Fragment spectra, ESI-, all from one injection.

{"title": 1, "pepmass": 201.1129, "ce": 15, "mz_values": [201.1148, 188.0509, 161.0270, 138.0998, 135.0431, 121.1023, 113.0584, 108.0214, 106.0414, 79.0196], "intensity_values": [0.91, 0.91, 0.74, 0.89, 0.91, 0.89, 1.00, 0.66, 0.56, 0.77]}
Ion formula C10H17O4-; adduct and structure open. This scan alone may not settle the call. Much of the strong signal is not assigned to this ion. It comes off at 161 s.

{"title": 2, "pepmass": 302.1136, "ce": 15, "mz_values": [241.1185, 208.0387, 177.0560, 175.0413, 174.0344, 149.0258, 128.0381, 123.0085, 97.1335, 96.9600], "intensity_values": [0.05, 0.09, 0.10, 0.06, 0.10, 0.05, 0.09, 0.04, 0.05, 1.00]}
Ion formula C15H16N3O4-; adduct and structure open. This scan alone may not settle the call. Much of the strong signal is not assigned to this ion. It comes off at 154 s.

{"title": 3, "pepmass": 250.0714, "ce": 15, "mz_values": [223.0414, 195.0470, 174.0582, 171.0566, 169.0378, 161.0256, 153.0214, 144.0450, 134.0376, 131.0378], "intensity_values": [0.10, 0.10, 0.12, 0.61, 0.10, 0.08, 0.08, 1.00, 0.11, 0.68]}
Tentative composition C12H12NO5-. It comes off at 147 s.
Peak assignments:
161.0256 = C9H5O3- (C3H7NO2 lost)
144.0450 = C9H6NO-

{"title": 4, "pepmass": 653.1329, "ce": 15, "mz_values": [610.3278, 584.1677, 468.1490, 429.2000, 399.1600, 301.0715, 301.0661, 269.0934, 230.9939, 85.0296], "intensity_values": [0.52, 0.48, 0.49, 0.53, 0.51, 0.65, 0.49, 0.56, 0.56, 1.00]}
Tentative composition C28H29O18-. This scan alone may not settle the call. It comes off at 170 s.

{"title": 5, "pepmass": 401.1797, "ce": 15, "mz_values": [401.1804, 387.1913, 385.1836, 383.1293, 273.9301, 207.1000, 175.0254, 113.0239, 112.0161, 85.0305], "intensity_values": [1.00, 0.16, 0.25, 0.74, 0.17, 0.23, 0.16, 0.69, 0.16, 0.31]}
Tentative composition C19H29O9-. This scan alone may not settle the call. It comes off at 184 s.

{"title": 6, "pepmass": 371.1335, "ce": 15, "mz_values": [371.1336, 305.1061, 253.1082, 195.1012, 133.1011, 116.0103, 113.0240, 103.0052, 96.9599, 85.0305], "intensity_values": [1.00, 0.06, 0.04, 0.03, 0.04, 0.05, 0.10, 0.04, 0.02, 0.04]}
Tentative composition C17H23O9-. It comes off at 152 s.
Candidates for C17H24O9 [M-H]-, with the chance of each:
Glycosylatelactone A, CCc1c(OC2OC(C(=O)O)C(O)C(O)C2O)cc(C(C)CC)oc1=O: 10%
something else: 90%
Peak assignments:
371.1336 = C17H23O9- (precursor)
253.1082 = C13H17O5-
195.1012 = C11H15O3-
133.1011 = C10H13-
113.0240 = C5H5O3-
103.0052 = C3H3O4-
85.0305 = C4H5O2-

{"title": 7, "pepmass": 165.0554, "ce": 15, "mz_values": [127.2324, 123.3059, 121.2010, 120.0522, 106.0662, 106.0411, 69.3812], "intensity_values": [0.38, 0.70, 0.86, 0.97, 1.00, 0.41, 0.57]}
Tentative composition C9H9O3-. Much of the strong signal is not assigned to this ion. It comes off at 187 s.

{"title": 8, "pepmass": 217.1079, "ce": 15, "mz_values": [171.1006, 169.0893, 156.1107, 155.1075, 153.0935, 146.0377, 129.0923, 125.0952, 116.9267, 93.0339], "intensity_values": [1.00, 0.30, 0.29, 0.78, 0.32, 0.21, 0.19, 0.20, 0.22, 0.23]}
Tentative composition C10H17O5-. It comes off at 194 s.

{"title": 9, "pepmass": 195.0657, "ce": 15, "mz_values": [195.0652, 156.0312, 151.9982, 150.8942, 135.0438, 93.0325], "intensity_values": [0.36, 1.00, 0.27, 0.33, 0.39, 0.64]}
Tentative composition C10H11O4-. Much of the strong signal is not assigned to this ion. It comes off at 184 s.

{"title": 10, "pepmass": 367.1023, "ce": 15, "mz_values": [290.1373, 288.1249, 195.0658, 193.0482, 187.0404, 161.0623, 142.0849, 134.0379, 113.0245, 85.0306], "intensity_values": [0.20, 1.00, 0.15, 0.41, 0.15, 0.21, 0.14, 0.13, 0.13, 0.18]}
Tentative composition C17H19O9-. This scan alone may not settle the call. Much of the strong signal is not assigned to this ion. It comes off at 159 s.

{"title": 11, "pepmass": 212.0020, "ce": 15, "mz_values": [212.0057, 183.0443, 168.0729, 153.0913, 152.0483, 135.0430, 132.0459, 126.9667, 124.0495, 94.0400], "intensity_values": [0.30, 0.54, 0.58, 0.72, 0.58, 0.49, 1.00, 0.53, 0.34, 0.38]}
C8H6NO4S-; most likely C8H7NO4S as [M-H]-. No structure assigned. Much of the strong signal is not assigned to this ion. It comes off at 147 s.

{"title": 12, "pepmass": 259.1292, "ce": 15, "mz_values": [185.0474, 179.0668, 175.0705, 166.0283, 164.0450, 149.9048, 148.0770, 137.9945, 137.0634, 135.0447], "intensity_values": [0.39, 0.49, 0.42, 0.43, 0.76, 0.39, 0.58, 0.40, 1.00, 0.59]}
Tentative composition C11H19N2O5-. This scan alone may not settle the call. Much of the strong signal is not assigned to this ion. It comes off at 164 s.

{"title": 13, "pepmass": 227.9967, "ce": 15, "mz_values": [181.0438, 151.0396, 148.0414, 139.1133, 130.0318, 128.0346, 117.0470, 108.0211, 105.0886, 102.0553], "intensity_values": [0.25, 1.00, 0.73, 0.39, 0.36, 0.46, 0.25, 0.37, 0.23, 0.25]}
Ion formula C8H6NO5S-; adduct and structure open. This scan alone may not settle the call. Much of the strong signal is not assigned to this ion. It comes off at 139 s.

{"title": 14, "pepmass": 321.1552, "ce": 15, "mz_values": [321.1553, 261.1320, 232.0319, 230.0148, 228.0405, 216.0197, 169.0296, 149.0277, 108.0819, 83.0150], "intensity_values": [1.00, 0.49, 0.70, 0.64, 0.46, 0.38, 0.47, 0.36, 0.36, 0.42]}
Tentative composition C14H25O8-. This scan alone may not settle the call. Much of the strong signal is not assigned to this ion. It comes off at 198 s.

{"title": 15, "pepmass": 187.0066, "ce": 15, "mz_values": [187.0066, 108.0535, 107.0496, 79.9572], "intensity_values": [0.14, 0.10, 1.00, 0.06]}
Likely p-Cresol sulfate, Cc1ccc(OS(=O)(=O)O)cc1 (C7H8O4S, [M-H]-). Class: Organic sulfuric acids and derivatives. It comes off at 178 s.
Candidates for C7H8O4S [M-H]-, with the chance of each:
p-Cresol sulfate, Cc1ccc(OS(=O)(=O)O)cc1: 72%
o-cresol sulfate, Cc1ccccc1OS(=O)(=O)O: 5%
something else: 23%
Peak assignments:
187.0066 = C7H7O4S- (precursor)
107.0496 = C7H7O- from *Oc1ccc(C)cc1

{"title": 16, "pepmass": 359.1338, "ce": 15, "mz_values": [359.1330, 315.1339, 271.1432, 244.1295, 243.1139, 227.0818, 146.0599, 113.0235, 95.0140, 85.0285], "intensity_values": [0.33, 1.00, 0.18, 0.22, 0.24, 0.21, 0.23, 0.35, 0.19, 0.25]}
Tentative composition C16H23O9-. This ion alone may not settle the call. Much of the strong signal is not assigned to this ion. It comes off at 159 s.

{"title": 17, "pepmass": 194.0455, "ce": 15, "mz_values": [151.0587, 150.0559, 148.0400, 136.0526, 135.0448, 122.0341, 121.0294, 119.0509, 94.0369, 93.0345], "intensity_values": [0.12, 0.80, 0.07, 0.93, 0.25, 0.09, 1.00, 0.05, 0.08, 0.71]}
Ion formula C9H8NO4-; adduct and structure open. This scan alone may not settle the call. It comes off at 179 s.
Peak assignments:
150.0559 = C8H8NO2- (CO2 lost)
148.0400 = C8H6NO2- (CH2O2 lost)
135.0448 = C8H7O2- (CHNO2 lost)
121.0294 = C7H5O2- (C2H3NO2 lost)
119.0509 = C8H7O- (CHNO3 lost)
93.0345 = C6H5O-

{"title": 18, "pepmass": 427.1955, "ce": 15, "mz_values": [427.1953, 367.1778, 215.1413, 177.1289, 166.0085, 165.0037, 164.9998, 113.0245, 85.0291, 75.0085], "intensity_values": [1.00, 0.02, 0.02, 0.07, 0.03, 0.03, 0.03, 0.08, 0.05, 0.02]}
Tentative composition C21H31O9-. This scan alone may not settle the call. It comes off at 174 s.
Peak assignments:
427.1953 = C21H31O9- (precursor)
367.1778 = C19H27O7- (C2H4O2 lost)
177.1289 = C12H17O-
165.0037 = C4H5O7-
113.0245 = C5H5O3-
85.0291 = C4H5O2-
75.0085 = C2H3O3-

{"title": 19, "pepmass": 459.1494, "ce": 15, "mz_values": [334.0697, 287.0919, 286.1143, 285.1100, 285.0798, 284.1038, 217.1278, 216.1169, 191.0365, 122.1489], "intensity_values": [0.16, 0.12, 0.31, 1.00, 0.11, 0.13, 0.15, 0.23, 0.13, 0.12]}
Tentative formulas, best first: C25H23N4O3S-, score 0.10. It comes off at 192 s.

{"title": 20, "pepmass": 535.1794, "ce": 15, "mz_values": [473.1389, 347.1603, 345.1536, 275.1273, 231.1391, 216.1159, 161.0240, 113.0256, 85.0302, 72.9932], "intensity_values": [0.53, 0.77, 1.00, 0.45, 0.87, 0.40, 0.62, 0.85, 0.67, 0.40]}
Not annotated. It comes off at 163 s.

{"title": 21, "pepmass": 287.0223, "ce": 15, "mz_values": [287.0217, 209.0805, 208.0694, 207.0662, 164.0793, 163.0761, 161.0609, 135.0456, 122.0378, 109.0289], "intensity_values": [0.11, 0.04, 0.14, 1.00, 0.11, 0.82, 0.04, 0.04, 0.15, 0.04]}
C11H11O7S-; most likely C11H12O7S as [M-H]-. No structure assigned. It comes off at 149 s.
Candidates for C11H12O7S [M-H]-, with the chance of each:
O=C1CCC(Cc2ccc(O)c(OS(=O)(=O)O)c2)O1: 6%
O=C1CCC(Cc2ccc(OS(=O)(=O)O)c(O)c2)O1: 5%
something else: 89%
Peak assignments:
287.0217 = C11H11O7S- (precursor)
207.0662 = C11H11O4- (SO3 lost)
163.0761 = C10H11O2-
161.0609 = C10H9O2-
135.0456 = C8H7O2-

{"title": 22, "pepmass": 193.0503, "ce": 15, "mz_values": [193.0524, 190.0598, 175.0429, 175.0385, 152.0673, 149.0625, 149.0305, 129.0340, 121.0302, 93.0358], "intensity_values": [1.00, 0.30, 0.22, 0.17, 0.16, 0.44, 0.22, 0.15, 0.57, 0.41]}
Ion formula C10H9O4-; adduct and structure open. It comes off at 190 s.

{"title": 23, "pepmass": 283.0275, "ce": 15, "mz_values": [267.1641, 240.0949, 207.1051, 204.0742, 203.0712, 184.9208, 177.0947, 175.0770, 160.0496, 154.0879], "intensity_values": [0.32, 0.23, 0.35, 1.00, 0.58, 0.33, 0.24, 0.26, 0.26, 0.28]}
Tentative composition C12H11O6S-. This scan alone may not settle the call. Much of the strong signal is not assigned to this ion. It comes off at 192 s.

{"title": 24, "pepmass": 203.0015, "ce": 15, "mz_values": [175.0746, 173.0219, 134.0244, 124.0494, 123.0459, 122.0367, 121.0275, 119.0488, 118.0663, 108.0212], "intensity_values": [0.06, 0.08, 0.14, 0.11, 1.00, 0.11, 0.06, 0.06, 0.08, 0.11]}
Tentative composition C7H7O5S-. It comes off at 186 s.
Peak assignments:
123.0459 = C7H7O2- (SO3 lost)

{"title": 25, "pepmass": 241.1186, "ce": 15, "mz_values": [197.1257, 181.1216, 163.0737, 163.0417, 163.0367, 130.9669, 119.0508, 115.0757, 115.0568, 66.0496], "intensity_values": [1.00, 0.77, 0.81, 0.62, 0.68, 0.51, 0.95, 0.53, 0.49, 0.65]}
Ion formula C11H17N2O4-; adduct and structure open. This scan alone may not settle the call. It comes off at 154 s.

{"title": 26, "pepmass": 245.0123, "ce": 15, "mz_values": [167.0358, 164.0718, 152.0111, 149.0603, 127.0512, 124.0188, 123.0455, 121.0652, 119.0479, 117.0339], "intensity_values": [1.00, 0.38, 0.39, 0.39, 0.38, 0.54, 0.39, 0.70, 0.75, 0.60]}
Tentative composition C9H9O6S-. It comes off at 142 s.

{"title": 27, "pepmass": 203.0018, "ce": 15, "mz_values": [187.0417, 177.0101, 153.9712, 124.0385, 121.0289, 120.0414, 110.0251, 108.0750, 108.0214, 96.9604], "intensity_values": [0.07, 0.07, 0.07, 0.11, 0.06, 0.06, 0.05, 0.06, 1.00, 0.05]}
C7H7O5S-; most likely C7H8O5S as [M-H]-. No structure assigned. It comes off at 141 s.
Candidates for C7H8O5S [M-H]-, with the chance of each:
2-Methoxyphenol sulfate, COc1ccccc1OS(=O)(=O)O: 11%
something else: 89%
Peak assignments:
121.0289 = C7H5O2- (H2O3S lost)
96.9604 = HO4S-

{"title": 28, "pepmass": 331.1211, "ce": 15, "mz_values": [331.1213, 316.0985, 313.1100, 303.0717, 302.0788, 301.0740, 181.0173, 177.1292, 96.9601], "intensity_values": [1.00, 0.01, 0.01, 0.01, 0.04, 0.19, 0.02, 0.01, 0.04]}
Tentative composition C15H23O6S-. It comes off at 167 s.
Peak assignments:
331.1213 = C15H23O6S- (precursor)
313.1100 = C15H21O5S- (H2O lost)
301.0740 = C13H17O6S- (C2H6 lost)
181.0173 = C5H9O5S-
177.1292 = C12H17O-
96.9601 = HO4S-

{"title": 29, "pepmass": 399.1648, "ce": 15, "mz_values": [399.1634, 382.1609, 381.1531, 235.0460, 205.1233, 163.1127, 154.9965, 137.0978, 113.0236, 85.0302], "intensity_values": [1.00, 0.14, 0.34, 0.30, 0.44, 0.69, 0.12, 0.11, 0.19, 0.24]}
Tentative composition C19H27O9-. It comes off at 170 s.
Peak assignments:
399.1634 = C19H27O9- (precursor)
381.1531 = C19H25O8- (H2O lost)
235.0460 = C8H11O8-
205.1233 = C13H17O2-
163.1127 = C11H15O-
137.0978 = C9H13O-
113.0236 = C5H5O3-
85.0302 = C4H5O2-

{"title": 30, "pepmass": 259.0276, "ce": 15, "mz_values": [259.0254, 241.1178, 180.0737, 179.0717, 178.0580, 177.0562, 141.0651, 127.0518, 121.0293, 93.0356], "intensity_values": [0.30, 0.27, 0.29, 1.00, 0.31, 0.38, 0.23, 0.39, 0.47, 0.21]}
C10H11O6S-; most likely C10H12O6S as [M-H]-. No structure assigned. Class: Organic sulfuric acids and derivatives. This scan alone may not settle the call. It comes off at 157 s.
Peak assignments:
259.0254 = C10H11O6S- (precursor)
179.0717 = C10H11O3- (SO3 lost)
177.0562 = C10H9O3- (H2O3S lost)
121.0293 = C7H5O2-
93.0356 = C6H5O-

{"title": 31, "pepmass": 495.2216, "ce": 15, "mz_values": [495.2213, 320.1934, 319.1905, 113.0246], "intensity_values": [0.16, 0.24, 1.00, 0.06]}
C25H35O10-; most likely C25H36O10 as [M-H]-. No structure assigned. It comes off at 177 s.
Peak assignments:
495.2213 = C25H35O10- (precursor)
319.1905 = C19H27O4-
113.0246 = C5H5O3-

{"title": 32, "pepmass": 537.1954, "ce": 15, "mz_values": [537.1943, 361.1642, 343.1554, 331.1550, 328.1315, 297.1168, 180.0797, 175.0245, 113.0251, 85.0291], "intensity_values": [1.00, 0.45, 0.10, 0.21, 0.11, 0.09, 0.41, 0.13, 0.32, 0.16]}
Tentative composition C26H33O12-. It comes off at 157 s.
Peak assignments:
537.1943 = C26H33O12- (precursor)
361.1642 = C20H25O6-
343.1554 = C20H23O5-
331.1550 = C19H23O5-
297.1168 = C11H21O9-
175.0245 = C6H7O6-
113.0251 = C5H5O3-
85.0291 = C4H5O2-

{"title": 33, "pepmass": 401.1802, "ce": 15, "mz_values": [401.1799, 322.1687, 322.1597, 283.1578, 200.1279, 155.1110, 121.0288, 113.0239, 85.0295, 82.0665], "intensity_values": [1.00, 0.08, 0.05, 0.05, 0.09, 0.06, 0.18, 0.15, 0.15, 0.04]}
Tentative composition C19H29O9-. It comes off at 149 s.
Peak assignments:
401.1799 = C19H29O9- (precursor)
283.1578 = C15H23O5-
121.0288 = C7H5O2-
113.0239 = C5H5O3-
85.0295 = C4H5O2-

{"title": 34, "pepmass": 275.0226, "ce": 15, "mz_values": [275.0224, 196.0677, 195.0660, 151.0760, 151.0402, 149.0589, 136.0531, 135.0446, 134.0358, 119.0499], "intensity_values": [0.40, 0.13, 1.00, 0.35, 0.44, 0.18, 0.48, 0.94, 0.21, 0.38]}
Tentatively Dihydro-ferulic acid sulfate, COc1cc(CCC(=O)O)ccc1OS(=O)(=O)O or a related isomer (C10H12O7S, [M-H]-). Class: Phenylpropanoic acids. It comes off at 142 s.
Candidates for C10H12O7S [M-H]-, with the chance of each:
Dihydro-ferulic acid sulfate, COc1cc(CCC(=O)O)ccc1OS(=O)(=O)O: 23%
COc1ccc(CCC(=O)O)cc1OS(=O)(=O)O: 9%
something else: 68%
Peak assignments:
275.0224 = C10H11O7S- (precursor)
195.0660 = C10H11O4- (SO3 lost)
151.0760 = C9H11O2-
151.0402 = C8H7O3-
135.0446 = C8H7O2-
119.0499 = C8H7O-

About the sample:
Acquired on: Waters SYNAPT G2-S
